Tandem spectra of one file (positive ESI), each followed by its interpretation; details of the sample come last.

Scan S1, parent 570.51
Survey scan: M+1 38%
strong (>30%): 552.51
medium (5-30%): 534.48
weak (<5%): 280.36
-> Best ion formula, uncertain: C34H68NO5+. This spectrum alone may not be enough to confirm it. Observed at 3234 s. Energy setting: 35.

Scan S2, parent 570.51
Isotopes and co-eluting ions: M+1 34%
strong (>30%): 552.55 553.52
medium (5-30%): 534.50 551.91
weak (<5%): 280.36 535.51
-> Best ion formula, uncertain: C34H68NO5+. This spectrum alone may not be enough to confirm it. Observed at 3267 s. Energy setting: 35.

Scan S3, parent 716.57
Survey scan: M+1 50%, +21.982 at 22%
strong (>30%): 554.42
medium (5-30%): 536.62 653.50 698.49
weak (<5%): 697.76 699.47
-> Best ion formula, uncertain: C40H78NO9+. This spectrum alone may not be enough to confirm it. (p = 0.78). Observed at 3143 s. Energy setting: 35.

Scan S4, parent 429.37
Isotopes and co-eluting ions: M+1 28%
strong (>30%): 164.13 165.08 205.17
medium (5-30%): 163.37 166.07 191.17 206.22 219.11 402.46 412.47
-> Best ion formula, uncertain: C29H49O2+. This spectrum alone may not be enough to confirm it. Observed at 3228 s. Energy setting: 35.

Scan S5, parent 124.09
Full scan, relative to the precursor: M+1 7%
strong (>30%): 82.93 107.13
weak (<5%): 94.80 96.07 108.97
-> Best ion formula, uncertain: C6H10N3+. This spectrum alone may not be enough to confirm it. Observed at 3268 s. Energy setting: 35.

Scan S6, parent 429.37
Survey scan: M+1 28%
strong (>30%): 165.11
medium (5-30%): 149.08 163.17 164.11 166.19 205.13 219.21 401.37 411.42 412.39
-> Best ion formula, uncertain: C29H49O2+. This spectrum alone may not be enough to confirm it. Observed at 3227 s. Energy setting: 35.

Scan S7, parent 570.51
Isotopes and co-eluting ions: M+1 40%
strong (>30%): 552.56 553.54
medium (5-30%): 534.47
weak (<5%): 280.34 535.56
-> Best ion formula, uncertain: C34H68NO5+. This spectrum alone may not be enough to confirm it. Observed at 3245 s. Energy setting: 35.

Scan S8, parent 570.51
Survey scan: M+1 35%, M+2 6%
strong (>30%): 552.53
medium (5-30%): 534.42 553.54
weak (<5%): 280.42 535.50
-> Best ion formula, uncertain: C34H68NO5+. This spectrum alone may not be enough to confirm it. Observed at 3262 s. Energy setting: 35.

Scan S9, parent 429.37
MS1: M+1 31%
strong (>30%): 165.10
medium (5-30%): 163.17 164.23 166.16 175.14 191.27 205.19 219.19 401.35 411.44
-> Best ion formula, uncertain: C29H49O2+. This spectrum alone may not be enough to confirm it. Observed at 3212 s. Energy setting: 35.

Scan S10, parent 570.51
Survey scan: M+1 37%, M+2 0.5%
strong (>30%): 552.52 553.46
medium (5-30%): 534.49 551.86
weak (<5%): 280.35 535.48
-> Best ion formula, uncertain: C34H68NO5+. This spectrum alone may not be enough to confirm it. Observed at 3250 s. Energy setting: 35.

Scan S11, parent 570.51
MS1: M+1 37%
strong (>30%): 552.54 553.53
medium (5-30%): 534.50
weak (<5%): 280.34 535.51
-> Best ion formula, uncertain: C34H68NO5+. This spectrum alone may not be enough to confirm it. Observed at 3241 s. Energy setting: 35.

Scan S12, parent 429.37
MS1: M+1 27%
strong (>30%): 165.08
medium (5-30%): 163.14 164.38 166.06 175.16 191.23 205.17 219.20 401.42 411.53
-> Best ion formula, uncertain: C29H49O2+. This spectrum alone may not be enough to confirm it. Observed at 3215 s. Energy setting: 35.

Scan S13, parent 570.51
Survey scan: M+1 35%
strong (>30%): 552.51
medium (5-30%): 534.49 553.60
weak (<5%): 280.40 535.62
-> Best ion formula, uncertain: C34H68NO5+. This spectrum alone may not be enough to confirm it. Observed at 3236 s. Energy setting: 35.

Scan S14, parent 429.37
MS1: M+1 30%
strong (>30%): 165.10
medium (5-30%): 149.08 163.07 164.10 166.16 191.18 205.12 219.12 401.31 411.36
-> Best ion formula, uncertain: C29H49O2+. This spectrum alone may not be enough to confirm it. Observed at 3222 s. Energy setting: 35.

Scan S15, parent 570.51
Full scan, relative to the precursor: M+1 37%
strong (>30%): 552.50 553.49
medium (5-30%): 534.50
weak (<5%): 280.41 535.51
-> Best ion formula, uncertain: C34H68NO5+. This spectrum alone may not be enough to confirm it. (p = 0.80). Observed at 3255 s. Energy setting: 35.

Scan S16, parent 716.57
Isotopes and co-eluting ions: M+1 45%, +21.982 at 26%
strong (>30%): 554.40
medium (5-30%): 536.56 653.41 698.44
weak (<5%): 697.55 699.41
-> Best ion formula, uncertain: C40H78NO9+. This spectrum alone may not be enough to confirm it. Observed at 3140 s. Energy setting: 35.

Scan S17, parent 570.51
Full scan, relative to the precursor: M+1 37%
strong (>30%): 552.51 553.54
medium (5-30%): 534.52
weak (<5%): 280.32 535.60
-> Best ion formula, uncertain: C34H68NO5+. This spectrum alone may not be enough to confirm it. Observed at 3248 s. Energy setting: 35.

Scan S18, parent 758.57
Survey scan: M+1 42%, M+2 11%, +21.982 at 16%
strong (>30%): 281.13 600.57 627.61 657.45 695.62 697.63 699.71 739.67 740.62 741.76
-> Best ion formula, uncertain: C42H81NO8P+. This spectrum alone may not be enough to confirm it. Observed at 3220 s. Energy setting: 35.

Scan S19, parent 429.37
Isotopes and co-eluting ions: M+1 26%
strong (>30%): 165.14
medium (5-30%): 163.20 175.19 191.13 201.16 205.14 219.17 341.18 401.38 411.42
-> Best ion formula, uncertain: C29H49O2+. This spectrum alone may not be enough to confirm it. Observed at 3248 s. Energy setting: 35.

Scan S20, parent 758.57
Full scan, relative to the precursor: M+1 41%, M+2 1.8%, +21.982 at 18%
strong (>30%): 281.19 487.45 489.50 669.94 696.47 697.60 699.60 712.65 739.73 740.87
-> Best ion formula, uncertain: C42H81NO8P+. This spectrum alone may not be enough to confirm it. Observed at 3228 s. Energy setting: 35.

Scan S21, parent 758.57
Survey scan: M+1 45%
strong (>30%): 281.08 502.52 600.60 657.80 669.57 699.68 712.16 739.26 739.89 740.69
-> Best ion formula, uncertain: C42H81NO8P+. This spectrum alone may not be enough to confirm it. Observed at 3145 s. Energy setting: 35.

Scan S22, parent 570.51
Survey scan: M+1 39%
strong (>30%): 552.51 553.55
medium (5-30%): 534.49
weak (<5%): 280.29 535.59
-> Best ion formula, uncertain: C34H68NO5+. This spectrum alone may not be enough to confirm it. Observed at 3239 s. Energy setting: 35.

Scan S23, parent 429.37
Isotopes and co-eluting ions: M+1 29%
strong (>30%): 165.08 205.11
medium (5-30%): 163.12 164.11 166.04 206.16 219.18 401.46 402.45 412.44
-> Best ion formula, uncertain: C29H49O2+. This spectrum alone may not be enough to confirm it. Observed at 3226 s. Energy setting: 35.

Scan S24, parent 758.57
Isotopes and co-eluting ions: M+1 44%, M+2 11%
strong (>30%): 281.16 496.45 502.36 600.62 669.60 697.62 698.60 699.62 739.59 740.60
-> Best ion formula, uncertain: C42H81NO8P+. This spectrum alone may not be enough to confirm it. Observed at 3147 s. Energy setting: 35.

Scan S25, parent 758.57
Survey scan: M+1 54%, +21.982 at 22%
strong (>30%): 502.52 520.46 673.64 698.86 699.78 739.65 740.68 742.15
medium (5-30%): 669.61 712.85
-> Best ion formula, uncertain: C42H81NO8P+. This spectrum alone may not be enough to confirm it. Observed at 3223 s. Energy setting: 35.

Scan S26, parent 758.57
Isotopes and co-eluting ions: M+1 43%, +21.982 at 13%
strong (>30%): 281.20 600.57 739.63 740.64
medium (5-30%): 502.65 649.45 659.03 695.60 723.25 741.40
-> Best ion formula, uncertain: C42H81NO8P+. This spectrum alone may not be enough to confirm it. Observed at 3265 s. Energy setting: 35.

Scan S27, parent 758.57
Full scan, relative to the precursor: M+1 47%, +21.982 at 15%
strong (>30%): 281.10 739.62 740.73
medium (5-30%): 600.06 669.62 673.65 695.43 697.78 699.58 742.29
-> Best ion formula, uncertain: C42H81NO8P+. This spectrum alone may not be enough to confirm it. Observed at 3213 s. Energy setting: 35.

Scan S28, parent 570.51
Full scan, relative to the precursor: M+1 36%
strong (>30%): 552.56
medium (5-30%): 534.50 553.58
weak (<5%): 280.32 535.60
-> Best ion formula, uncertain: C34H68NO5+. This spectrum alone may not be enough to confirm it. Observed at 3257 s. Energy setting: 35.

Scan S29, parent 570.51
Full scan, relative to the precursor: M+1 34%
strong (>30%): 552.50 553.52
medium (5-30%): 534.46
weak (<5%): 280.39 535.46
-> Best ion formula, uncertain: C34H68NO5+. This spectrum alone may not be enough to confirm it. (p = 0.83). Observed at 3259 s. Energy setting: 35.

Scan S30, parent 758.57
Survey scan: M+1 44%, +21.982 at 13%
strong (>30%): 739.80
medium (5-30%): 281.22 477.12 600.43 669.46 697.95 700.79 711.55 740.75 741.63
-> Best ion formula, uncertain: C42H81NO8P+. This spectrum alone may not be enough to confirm it. Observed at 3267 s. Energy setting: 35.

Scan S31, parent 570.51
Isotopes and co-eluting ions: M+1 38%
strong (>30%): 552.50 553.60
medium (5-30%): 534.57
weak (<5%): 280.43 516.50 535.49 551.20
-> C34H68NO5+; most likely C34H67NO5 as [M+H]+. No structure assigned. This spectrum alone may not be enough to confirm it. (p = 0.70). Observed at 3269 s. Energy setting: 35.

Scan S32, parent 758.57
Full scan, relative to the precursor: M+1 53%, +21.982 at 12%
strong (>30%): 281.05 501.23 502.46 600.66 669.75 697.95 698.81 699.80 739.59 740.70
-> Best ion formula, uncertain: C42H81NO8P+. This spectrum alone may not be enough to confirm it. Observed at 3209 s. Energy setting: 35.

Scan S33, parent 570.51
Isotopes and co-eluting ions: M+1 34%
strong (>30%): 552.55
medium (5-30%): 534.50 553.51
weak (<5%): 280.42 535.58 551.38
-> Best ion formula, uncertain: C34H68NO5+. This spectrum alone may not be enough to confirm it. Observed at 3264 s. Energy setting: 35.

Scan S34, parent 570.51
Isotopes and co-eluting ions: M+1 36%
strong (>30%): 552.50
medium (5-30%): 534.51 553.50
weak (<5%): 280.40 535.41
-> Best ion formula, uncertain: C34H68NO5+. This spectrum alone may not be enough to confirm it. (p = 0.83). Observed at 3252 s. Energy setting: 35.

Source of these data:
Listed for the study as a whole: Medicago truncatula, blank sample
MS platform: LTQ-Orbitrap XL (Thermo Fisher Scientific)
Run details: tissue: shoot; cultivar: Jemalong A17; organism: Medicago truncatula; treatment: 13C-labeled
Title: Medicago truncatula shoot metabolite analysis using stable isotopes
